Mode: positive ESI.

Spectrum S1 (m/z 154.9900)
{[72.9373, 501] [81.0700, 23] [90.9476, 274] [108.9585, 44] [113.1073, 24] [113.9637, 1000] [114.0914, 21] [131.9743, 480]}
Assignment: Reads as inorganic or metal-containing ion. Estimated probability 0.80. Retention time: 231 s.

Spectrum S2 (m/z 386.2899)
{[80.9481, 44] [87.0442, 49] [C4H7O2+] [93.0701, 45] [C7H9+] [95.0856, 48] [C7H11+] [133.1011, 51] [C10H13+] [137.0597, 252] [C8H9O2+] [147.1168, 50] [C11H15+] [305.2101, 1000] [C19H29O3+ loss of C2H11NO2] [306.2141, 104] [323.2216, 277] [C19H31O4+ loss of C2H9NO]}
Assignment: Best ion formula, uncertain: C21H40NO5+. Estimated probability 0.64. Retention time: 236 s.
Ranked candidates for C21H36O5 [M+NH4]+: CCOC1(CCCCCCCCCCCCC(=O)O)OC(=O)C(C)=C1C 0.15; COC(=O)CCCCCCCCCCCCC1(OC)OC(=O)C(C)=C1C (in silico) 0.09; CCOC(=O)CCCCCCCCCCCCC1(O)OC(=O)C(C)=C1C 0.05; something else 0.71

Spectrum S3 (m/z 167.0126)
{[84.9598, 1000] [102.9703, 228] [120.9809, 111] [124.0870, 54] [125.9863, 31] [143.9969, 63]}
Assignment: Reads as inorganic or metal-containing ion. Estimated probability 0.80. Retention time: 236 s.

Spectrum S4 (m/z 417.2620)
{[73.0286, 179] [C3H5O2+] [79.0546, 177] [C6H7+] [89.0598, 179] [91.0542, 193] [C7H7+] [93.0699, 167] [C7H9+] [95.0855, 161] [C7H11+] [105.0701, 243] [C8H9+] [119.0854, 406] [C9H11+] [120.0892, 221] [417.2620, 1000] [precursor]}
Assignment: Best ion formula, uncertain: C25H37O5+. Estimated probability 0.88. Retention time: 238 s.

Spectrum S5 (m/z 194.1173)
{[58.0656, 176] [C3H8N+] [89.0597, 41] [95.0492, 13] [107.0492, 34] [C7H7O+ loss of C4H9NO] [133.0860, 12] [135.0441, 534] [C8H7O2+ loss of C3H9N] [136.0477, 16] [167.0704, 21] [194.1176, 1000] [precursor]}
Assignment: Likely formula C11H16NO2 ([M]+, ion C11H16NO2+). Estimated probability 0.87. Retention time: 245 s.
Ranked candidates for C11H16NO2 [M]+: (4-carboxyphenyl)methyl-trimethylazanium, C[N+](C)(C)Cc1ccc(C(=O)O)cc1 0.57; (3-carboxyphenyl)methyl-trimethylazanium, C[N+](C)(C)Cc1cccc(C(=O)O)c1 0.06; something else 0.37

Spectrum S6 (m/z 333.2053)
{[57.0704, 469] [C4H9+] [58.0656, 499] [74.0603, 383] [81.0701, 402] [C6H9+] [91.0542, 824] [C7H7+] [93.0700, 369] [C7H9+] [105.0699, 553] [C8H9+] [119.0858, 448] [C9H11+] [122.0814, 1000] [189.1640, 609] [C14H21+]}
Assignment: Ion formula C20H29O4+; adduct and structure open. Estimated probability 0.99. Retention time: 245 s.

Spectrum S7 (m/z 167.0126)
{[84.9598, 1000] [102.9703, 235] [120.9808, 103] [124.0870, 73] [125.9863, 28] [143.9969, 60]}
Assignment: Reads as inorganic or metal-containing ion. Estimated probability 0.80. Retention time: 248 s.

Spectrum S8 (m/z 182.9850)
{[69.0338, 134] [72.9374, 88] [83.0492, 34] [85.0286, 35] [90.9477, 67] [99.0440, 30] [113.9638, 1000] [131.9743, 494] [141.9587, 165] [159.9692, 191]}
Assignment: Reads as inorganic or metal-containing ion. Estimated probability 0.80. Retention time: 251 s.

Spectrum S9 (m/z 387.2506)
{[59.0607, 30] [80.9481, 35] [87.0441, 43] [C4H7O2+] [89.0596, 165] [93.0701, 29] [C7H9+] [107.0854, 36] [C8H11+] [133.0859, 48] [169.1013, 33] [C13H13+] [369.2393, 86] [C22H34NaO3+ loss of H2O] [387.2514, 1000] [precursor]}
Assignment: Best ion formula, uncertain: C22H36NaO4+. A better scan would help confirm this. Estimated probability 0.73. Retention time: 260 s.

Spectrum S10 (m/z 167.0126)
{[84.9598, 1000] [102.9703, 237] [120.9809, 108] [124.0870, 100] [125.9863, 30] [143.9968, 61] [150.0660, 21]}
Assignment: Reads as inorganic or metal-containing ion. Estimated probability 0.80. Retention time: 260 s.

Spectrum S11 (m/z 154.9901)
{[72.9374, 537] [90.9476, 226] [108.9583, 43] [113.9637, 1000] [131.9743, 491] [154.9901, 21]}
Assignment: Reads as inorganic or metal-containing ion. Estimated probability 0.80. Retention time: 260 s.

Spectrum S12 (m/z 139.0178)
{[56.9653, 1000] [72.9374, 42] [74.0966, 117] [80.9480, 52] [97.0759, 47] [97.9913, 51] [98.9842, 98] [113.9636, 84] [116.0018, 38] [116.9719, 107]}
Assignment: Probably not a sample metabolite as such: calcium adduct ion, CaC4H7N2O+. A better scan would help confirm this. Estimated probability 0.90. Retention time: 262 s.

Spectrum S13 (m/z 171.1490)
{[72.0447, 519] [C3H6NO+ loss of C6H13N] [83.0861, 136] [C6H11+ loss of C3H8N2O] [88.9526, 372] [89.0710, 827] [C3H9N2O+ loss of C6H10] [100.1121, 641] [C6H14N+ loss of C3H5NO] [106.9637, 114] [130.0612, 394] [142.1473, 111] [148.9774, 261] [171.1492, 1000] [precursor]}
Assignment: Likely formula C9H18N2O ([M+H]+, ion C9H19N2O+). Estimated probability 0.90. Retention time: 264 s.

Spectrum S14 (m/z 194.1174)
{[58.0656, 192] [C3H8N+] [89.0597, 35] [107.0489, 26] [C7H7O+ loss of C4H9NO] [135.0441, 602] [C8H7O2+ loss of C3H9N] [136.0476, 20] [194.1176, 1000] [precursor]}
Assignment: Likely formula C11H16NO2 ([M]+, ion C11H16NO2+). Estimated probability 0.88. Retention time: 267 s.
Ranked candidates for C11H16NO2 [M]+: (4-carboxyphenyl)methyl-trimethylazanium, C[N+](C)(C)Cc1ccc(C(=O)O)cc1 0.57; (3-carboxyphenyl)methyl-trimethylazanium, C[N+](C)(C)Cc1cccc(C(=O)O)c1 0.06; something else 0.37

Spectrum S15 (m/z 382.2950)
{[67.0546, 1000] [C5H7+] [79.0544, 582] [C6H7+] [81.0700, 917] [C6H9+] [91.0542, 500] [C7H7+] [93.0699, 768] [C7H9+] [95.0855, 941] [C7H11+] [119.0855, 456] [C9H11+] [121.1011, 627] [C9H13+] [131.0857, 572] [C10H11+] [135.1168, 456] [C10H15+]}
Assignment: Likely formula C22H36O4 ([M+NH4]+, ion C22H40NO4+). Estimated probability 0.88. Retention time: 267 s.

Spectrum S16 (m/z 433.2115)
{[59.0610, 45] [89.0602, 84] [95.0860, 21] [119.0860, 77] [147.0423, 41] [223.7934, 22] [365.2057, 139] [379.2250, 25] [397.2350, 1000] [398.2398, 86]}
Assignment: Mass differences fit HCl to 397.2350. By mass alone: 119.0860 C9H11+, 89.0602 C4H9O2+. Retention time: 271 s.

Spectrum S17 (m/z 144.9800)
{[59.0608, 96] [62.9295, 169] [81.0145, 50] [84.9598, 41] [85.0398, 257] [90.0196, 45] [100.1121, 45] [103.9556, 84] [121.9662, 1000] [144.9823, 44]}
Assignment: No annotation. Retention time: 276 s.

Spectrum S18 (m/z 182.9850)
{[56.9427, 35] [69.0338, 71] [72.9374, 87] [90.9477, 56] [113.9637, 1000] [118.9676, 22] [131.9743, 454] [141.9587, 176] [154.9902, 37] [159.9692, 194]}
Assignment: Reads as inorganic or metal-containing ion. Estimated probability 0.80. Retention time: 278 s.

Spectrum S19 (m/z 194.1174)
{[58.0656, 173] [C3H8N+] [89.0597, 35] [107.0494, 28] [C7H7O+ loss of C4H9NO] [111.9684, 11] [135.0441, 528] [C8H7O2+ loss of C3H9N] [136.0476, 16] [194.1175, 1000] [precursor]}
Assignment: Likely formula C11H16NO2 ([M]+, ion C11H16NO2+). Estimated probability 0.88. Retention time: 278 s.
Ranked candidates for C11H16NO2 [M]+: (4-carboxyphenyl)methyl-trimethylazanium, C[N+](C)(C)Cc1ccc(C(=O)O)cc1 0.57; (3-carboxyphenyl)methyl-trimethylazanium, C[N+](C)(C)Cc1cccc(C(=O)O)c1 0.06; something else 0.37

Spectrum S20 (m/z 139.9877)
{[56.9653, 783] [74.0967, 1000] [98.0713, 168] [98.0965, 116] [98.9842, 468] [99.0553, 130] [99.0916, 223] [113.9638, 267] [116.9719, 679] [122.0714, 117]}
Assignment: Reads as inorganic or metal-containing ion. Estimated probability 0.80. Retention time: 279 s.

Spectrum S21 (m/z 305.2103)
{[57.0340, 697] [C3H5O+] [81.0701, 332] [C6H9+] [89.0598, 709] [91.0543, 1000] [C7H7+] [93.0700, 433] [C7H9+] [117.0699, 313] [C9H9+] [119.0854, 344] [C9H11+] [131.0855, 374] [C10H11+] [157.1011, 387] [C12H13+] [201.1280, 317] [C14H17O+]}
Assignment: A weak lead: FA 18:5;O methyl ester, C19H28O3, [M+H]+. Estimated probability 0.51. Retention time: 282 s.

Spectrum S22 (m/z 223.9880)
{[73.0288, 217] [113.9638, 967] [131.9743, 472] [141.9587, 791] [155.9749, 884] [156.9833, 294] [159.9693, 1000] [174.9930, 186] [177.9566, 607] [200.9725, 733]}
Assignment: Reads as inorganic or metal-containing ion. Estimated probability 0.80. Retention time: 283 s.

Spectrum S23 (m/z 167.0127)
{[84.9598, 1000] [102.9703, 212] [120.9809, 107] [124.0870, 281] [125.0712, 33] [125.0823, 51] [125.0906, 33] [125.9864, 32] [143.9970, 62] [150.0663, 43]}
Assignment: Probably not a sample metabolite as such: calcium adduct ion, CaC5H7N2O2+. Estimated probability 0.89. Retention time: 284 s.

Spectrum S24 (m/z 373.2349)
{[73.0287, 54] [C3H5O2+] [74.0646, 12] [74.9300, 12] [80.9480, 51] [82.9450, 13] [89.0597, 61] [133.0856, 19] [171.9448, 12] [193.0838, 113] [C9H14NaO3+] [373.2353, 1000] [precursor]}
Assignment: Best ion formula, uncertain: C21H34NaO4+. Estimated probability 0.51. Retention time: 286 s.

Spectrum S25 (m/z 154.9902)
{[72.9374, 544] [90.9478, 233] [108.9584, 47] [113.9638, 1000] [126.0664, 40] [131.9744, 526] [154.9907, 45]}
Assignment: Reads as inorganic or metal-containing ion. Estimated probability 0.80. Retention time: 286 s.

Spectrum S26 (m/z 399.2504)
{[57.0704, 152] [C4H9+] [71.0860, 70] [C5H11+] [73.0289, 148] [C3H5O2+] [89.0599, 152] [101.0602, 39] [C5H9O2+] [111.0442, 53] [C6H7O2+] [129.0547, 118] [C6H9O3+] [147.0650, 56] [C6H11O4+] [207.0990, 47] [399.2516, 1000] [precursor]}
Assignment: Ion formula C25H35O4+; adduct and structure open. Likely class: Prenol lipids. A better scan would help confirm this. Estimated probability 0.93. Retention time: 288 s.

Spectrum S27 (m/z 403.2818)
{[81.0703, 25] [C6H9+] [91.0544, 25] [C7H7+] [95.0858, 31] [C7H11+] [147.0417, 154] [C7H8NaO2+] [227.0368, 24] [318.1807, 200] [C17H27NaO4+•] [383.1683, 33] [385.1829, 256] [386.1886, 31] [403.2851, 1000] [precursor]}
Assignment: Best ion formula, uncertain: C23H40NaO4+. Estimated probability 0.51. Retention time: 288 s.

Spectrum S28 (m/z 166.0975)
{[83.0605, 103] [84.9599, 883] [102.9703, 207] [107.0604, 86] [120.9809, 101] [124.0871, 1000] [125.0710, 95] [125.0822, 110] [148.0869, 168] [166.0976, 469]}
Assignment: Best ion formula, uncertain: C8H12N3O+. Retention time: 291 s.

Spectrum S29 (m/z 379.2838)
{[71.0860, 321] [C5H11+] [80.9482, 381] [89.0598, 713] [95.0857, 256] [C7H11+] [133.0862, 289] [195.1229, 421] [329.2486, 260] [C22H33O2+ loss of CH6O2] [347.2577, 1000] [C22H35O3+ loss of CH4O] [361.2754, 310] [C23H37O3+ loss of H2O] [379.2835, 296] [precursor]}
Assignment: Best ion formula, uncertain: C23H39O4+. Estimated probability 0.78. Retention time: 296 s.

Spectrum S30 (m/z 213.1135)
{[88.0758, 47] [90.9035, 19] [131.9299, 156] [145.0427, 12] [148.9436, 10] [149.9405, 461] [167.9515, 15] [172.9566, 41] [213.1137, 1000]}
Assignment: Reads as inorganic or metal-containing ion. Estimated probability 0.80. Retention time: 296 s.

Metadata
Source given for the study: environmental samples
MS platform: Q Exactive
Preparation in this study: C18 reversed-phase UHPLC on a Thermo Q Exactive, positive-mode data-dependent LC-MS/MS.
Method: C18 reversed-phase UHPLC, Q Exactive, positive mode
Study: EMP 500 Metabolomics
